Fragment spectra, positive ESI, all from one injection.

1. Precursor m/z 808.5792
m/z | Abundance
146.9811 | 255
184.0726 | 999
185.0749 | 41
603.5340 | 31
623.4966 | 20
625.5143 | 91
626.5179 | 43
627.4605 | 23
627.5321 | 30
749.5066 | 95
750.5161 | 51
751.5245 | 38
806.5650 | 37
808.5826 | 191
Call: No formula scored well. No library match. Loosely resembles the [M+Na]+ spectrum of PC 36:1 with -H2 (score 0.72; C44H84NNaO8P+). Retention time: 8.3 min.

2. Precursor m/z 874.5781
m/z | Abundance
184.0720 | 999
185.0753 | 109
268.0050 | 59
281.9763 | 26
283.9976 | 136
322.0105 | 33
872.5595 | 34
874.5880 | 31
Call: Tentative composition C46H85NO12P+. Estimated probability 0.72. Retention time: 9.0 min.
Peak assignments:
874.5880 precursor
268.0050 C3H11NO11P+

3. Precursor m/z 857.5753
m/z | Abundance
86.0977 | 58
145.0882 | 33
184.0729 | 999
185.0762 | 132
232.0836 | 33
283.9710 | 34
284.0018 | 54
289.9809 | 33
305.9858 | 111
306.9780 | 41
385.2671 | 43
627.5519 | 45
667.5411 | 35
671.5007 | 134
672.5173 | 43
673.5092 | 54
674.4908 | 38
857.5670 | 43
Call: Tentative composition C46H83NO11P+. What was isolated is the M+1 isotope of that ion. Estimated probability 0.64. Retention time: 9.5 min.

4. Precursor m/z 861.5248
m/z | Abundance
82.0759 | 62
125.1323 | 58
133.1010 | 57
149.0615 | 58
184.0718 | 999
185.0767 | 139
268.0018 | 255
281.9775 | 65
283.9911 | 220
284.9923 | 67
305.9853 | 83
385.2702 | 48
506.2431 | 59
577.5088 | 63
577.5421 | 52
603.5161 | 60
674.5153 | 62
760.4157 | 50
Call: Low-mass fragments fit 133.1010 C10H13+, 125.1323 C9H17+. No formula scored well. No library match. Retention time: 9.6 min.

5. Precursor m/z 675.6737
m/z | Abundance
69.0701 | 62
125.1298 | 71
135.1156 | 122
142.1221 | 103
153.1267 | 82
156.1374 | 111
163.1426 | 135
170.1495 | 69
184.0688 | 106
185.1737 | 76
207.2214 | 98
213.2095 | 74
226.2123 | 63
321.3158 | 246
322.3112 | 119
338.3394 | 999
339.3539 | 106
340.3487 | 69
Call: The ion is C44H87N2O2+. A better scan would help confirm this. Estimated probability 0.94. Retention time: 9.7 min.
Peak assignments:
338.3394 C22H44NO+
322.3112 C21H40NO+
321.3158 C22H41O+
163.1426 C7H19N2O2+
156.1374 C9H18NO+
153.1267 C10H17O+
142.1221 C8H16NO+
135.1156 C10H15+
69.0701 C5H9+

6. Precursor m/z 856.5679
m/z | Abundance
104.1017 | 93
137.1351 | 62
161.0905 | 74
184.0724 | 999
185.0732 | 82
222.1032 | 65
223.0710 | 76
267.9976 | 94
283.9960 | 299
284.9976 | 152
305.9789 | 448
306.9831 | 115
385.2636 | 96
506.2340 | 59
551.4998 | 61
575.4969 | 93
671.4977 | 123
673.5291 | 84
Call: Tentative composition C46H83NO11P+. Estimated probability 0.80. Retention time: 9.9 min.
Peak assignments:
673.5291 C42H74O4P+
551.4998 C35H67O4+
283.9960 C10H7NO7P+
223.0710 C8H16O5P+

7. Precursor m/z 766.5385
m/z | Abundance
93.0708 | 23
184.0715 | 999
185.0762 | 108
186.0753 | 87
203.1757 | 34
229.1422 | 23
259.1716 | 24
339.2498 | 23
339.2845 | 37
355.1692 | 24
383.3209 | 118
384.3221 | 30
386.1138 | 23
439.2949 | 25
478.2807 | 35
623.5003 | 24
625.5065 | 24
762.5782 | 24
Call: Tentative composition C43H77NO8P+. Estimated probability 0.82. Retention time: 10.1 min.

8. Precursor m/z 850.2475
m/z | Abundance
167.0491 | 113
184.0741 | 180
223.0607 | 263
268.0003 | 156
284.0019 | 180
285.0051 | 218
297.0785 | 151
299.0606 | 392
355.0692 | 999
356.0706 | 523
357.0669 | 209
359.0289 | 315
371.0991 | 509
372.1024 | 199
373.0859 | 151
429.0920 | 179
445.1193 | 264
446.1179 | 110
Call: Likely siloxane background ion. Estimated probability 0.95. Retention time: 10.7 min.

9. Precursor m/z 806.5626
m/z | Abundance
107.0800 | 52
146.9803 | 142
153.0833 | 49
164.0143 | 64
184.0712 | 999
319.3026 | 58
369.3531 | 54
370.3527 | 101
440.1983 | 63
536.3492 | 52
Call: Tentative composition C46H81NO8P+. Estimated probability 0.58. Retention time: 11.0 min.
Peak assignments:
536.3492 C30H51NO5P+
369.3531 C27H45+

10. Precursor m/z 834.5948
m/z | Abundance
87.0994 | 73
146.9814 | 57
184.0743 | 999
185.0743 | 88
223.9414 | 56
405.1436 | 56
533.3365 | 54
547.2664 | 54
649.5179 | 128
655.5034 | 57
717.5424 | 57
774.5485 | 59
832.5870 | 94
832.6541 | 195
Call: C48H85NO8P+; most likely C48H84NO8P as [M+H]+. No structure assigned. Estimated probability 0.75. Retention time: 11.6 min.
Peak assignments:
533.3365 C31H50O5P+
405.1436 C21H26O6P+

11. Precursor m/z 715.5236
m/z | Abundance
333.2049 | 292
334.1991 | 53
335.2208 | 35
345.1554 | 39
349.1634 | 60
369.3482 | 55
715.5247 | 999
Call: Formula candidates: C36H75O13+ (score 0.13, explains 100%). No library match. Retention time: 11.7 min.

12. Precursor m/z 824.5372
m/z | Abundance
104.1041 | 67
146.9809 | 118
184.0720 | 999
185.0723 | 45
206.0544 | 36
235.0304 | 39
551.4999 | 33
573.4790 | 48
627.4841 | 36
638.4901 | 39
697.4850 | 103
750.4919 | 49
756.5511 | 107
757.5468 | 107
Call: Tentative composition C45H79NO10P+. Estimated probability 0.52. Retention time: 13.2 min.

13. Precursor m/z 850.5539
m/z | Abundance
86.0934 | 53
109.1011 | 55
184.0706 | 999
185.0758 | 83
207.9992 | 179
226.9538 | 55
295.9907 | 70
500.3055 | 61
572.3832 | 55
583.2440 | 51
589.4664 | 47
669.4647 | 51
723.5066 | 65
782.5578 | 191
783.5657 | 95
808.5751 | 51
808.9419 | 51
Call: Tentative composition C47H81NO10P+. A better scan would help confirm this. Retention time: 13.2 min.

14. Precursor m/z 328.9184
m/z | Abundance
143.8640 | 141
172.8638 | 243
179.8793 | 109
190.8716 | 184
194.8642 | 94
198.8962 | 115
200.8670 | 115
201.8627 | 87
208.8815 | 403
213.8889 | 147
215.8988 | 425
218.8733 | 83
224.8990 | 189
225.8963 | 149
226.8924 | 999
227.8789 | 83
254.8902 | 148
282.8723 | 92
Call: Likely inorganic or metal-containing ion. Estimated probability 0.80. Retention time: 13.9 min.

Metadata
Organism: Mus musculus
Acquired on: maXis
Study design: Blood samples from antibiotic-treated mice were profiled by mass spectrometry.
Method: maXis qTOF
Material: blood
Data set: Antibiotic Mice blood 2.11.19
Repository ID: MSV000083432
